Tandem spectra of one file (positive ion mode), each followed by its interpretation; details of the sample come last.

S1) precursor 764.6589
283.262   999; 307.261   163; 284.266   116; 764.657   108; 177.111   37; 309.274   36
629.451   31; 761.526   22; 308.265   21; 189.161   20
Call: Tentative composition C43H90NO9+. Estimated probability 0.66. RT = 11.0 min.
Possible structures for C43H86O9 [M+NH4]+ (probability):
  CCCCCCCCCCCCCCCC(=O)OCCOCCOCCOCCOCCOCCOCCOCCCCCCCCCCCCC, p=0.48
  something else, p=0.52
Assigned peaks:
  283.262 = C18H35O2+
  307.261 = C20H35O2+
  764.657 = precursor

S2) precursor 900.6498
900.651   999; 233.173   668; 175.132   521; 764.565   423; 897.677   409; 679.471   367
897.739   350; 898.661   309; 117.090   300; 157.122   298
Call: Low-mass fragments fit 157.122 C9H17O2+. RT = 10.9 min

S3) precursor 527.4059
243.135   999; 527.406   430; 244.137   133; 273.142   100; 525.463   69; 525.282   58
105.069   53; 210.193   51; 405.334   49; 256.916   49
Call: Tentative composition C32H56NaO4+. This ion alone may not settle the call. Estimated probability 0.61. RT = 10.9 min.
Assigned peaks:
  105.069 = C8H9+
  243.135 = C14H20NaO2+
  527.406 = precursor

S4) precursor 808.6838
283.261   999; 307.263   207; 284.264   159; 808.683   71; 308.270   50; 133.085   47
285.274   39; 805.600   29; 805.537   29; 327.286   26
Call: Tentative composition C45H94NO10+. Estimated probability 0.59. RT = 10.9 min.
Possible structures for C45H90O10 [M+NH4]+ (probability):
  CCCCCCCCCCCCCCCC(=O)OCCOCCOCCOCCOCCOCCOCCOCCOCCCCCCCCCCCCC, p=0.48
  something else, p=0.52
Assigned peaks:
  283.261 = C18H35O2+
  307.263 = C20H35O2+
  808.683 = precursor

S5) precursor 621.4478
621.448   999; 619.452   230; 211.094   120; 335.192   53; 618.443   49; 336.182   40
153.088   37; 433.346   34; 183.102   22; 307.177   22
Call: Tentative composition C38H62NaO5+. This ion alone may not settle the call. RT = 11.0 min

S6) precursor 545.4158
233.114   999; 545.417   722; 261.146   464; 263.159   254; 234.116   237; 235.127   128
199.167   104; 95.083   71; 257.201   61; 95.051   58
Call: Ion C32H58NaO5+, likely [M+Na]+ of C32H58O5; structure open. A better scan would help confirm this. Estimated probability 0.82. RT = 11.0 min.
Assigned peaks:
  233.114 = C12H18NaO3+
  261.146 = C14H22NaO3+
  545.417 = precursor

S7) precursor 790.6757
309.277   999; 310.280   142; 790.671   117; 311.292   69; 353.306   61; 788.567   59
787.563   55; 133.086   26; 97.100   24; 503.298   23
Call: Tentative composition C45H92NO9+. Estimated probability 0.73. RT = 10.9 min.
Possible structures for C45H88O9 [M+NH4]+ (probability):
  CCCCCCCCC=CCCCCCCCC(=O)OCCOCCOCCOCCOCCOCCOCCOCCCCCCCCCCCCC (in silico), p=0.13
  something else, p=0.87
Assigned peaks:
  309.277 = C20H37O2+
  311.292 = C20H39O2+
  353.306 = C22H41O3+
  790.671 = precursor

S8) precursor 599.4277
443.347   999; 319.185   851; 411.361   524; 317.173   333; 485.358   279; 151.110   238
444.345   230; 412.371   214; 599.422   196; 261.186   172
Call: Tentative composition C37H59O6+. A better scan would help confirm this. RT = 11.1 min

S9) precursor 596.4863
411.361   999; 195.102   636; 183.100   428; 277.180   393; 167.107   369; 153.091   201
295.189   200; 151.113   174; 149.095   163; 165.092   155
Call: Ion C35H66NO6+, likely [M+NH4]+ of C35H62O6; structure open. A better scan would help confirm this. Estimated probability 0.87. RT = 10.9 min.
Assigned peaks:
  149.095 = C10H13O+
  153.091 = C9H13O2+
  167.107 = C10H15O2+
  183.100 = C10H15O3+
  195.102 = C11H15O3+
  277.180 = C17H25O3+
  295.189 = C17H27O4+

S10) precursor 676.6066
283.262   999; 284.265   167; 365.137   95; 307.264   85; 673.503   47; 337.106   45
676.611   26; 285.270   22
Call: Likely CCCCCCCCCCCCCCCC(=O)OCCOCCOCCOCCOCCOCCCCCCCCCCCCC or a close isomer (C39H78O7, [M+NH4]+). Estimated probability 0.71. RT = 11.1 min.
Possible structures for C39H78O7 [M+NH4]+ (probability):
  CCCCCCCCCCCCCCCC(=O)OCCOCCOCCOCCOCCOCCCCCCCCCCCCC, p=0.71
  something else, p=0.29
Assigned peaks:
  283.262 = C18H35O2+
  676.611 = precursor

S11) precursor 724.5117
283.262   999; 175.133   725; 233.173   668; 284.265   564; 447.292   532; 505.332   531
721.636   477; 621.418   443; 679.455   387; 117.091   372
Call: Mass differences fit C2H7N to 679.455. Low-mass fragments fit 117.091 C6H13O2+. RT = 11.1 min

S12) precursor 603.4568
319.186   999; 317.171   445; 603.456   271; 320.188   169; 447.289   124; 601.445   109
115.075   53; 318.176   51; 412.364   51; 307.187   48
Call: Tentative composition C35H64NaO6+. Estimated probability 0.60. RT = 11.1 min.
Possible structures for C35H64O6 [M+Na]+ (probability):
  Giganin, CCCCCCCCCCCCCCC(O)C(O)CCC=CCCC(O)CCCCCC(O)CC1=CC(C)OC1=O, p=0.10
  Murisolin, CCCCCCCCCCCCC(O)C1CCC(C(O)CCCCCCCCCCC(O)CC2=CC(C)OC2=O)O1, p=0.05
  CCCCCCCCCCCCCCC(O)C1CC(O)C(CCCCCCCCCC(O)CC2=CC(C)OC2=O)O1, p=0.04
  Corossoline, CCCCCCCCCCCCC(O)C1CCC(C(O)CCCCC(O)CCCCCCCC2=CC(C)OC2=O)O1, p=0.04
  Longifolicin, CCCCCCCCCCCCCCC(O)C1CCC(C(O)CCC(O)CCCCCCCC2=CC(C)OC2=O)O1, p=0.03
  something else, p=0.74
Assigned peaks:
  115.075 = C6H11O2+
  307.187 = C16H28NaO4+
  317.171 = C17H26NaO4+
  319.186 = C17H28NaO4+
  603.456 = precursor

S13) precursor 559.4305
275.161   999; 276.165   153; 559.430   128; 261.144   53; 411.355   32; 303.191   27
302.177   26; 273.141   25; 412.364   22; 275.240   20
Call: Tentative composition C33H60NaO5+. A better scan would help confirm this. Estimated probability 0.76. RT = 10.9 min.
Assigned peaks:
  275.161 = C15H24NaO3+
  559.430 = precursor

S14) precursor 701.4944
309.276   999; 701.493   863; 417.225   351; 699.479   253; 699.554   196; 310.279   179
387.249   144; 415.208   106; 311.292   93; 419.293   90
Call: Tentative composition C42H69O8+. A better scan would help confirm this. RT = 11.0 min

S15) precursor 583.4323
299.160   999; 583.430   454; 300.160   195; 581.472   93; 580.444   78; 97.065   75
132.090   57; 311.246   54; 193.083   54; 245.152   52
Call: Tentative composition C37H59O5+. A better scan would help confirm this. Much of the strong signal is not assigned to this ion. RT = 10.9 min

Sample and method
Source: Homo sapiens
Mass spectrometer: maXis
Study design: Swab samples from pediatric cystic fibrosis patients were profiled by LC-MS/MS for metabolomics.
Clinical group: pediatric cystic fibrosis
Method: maXis LC-MS/MS
Study: Pediatric CF samples
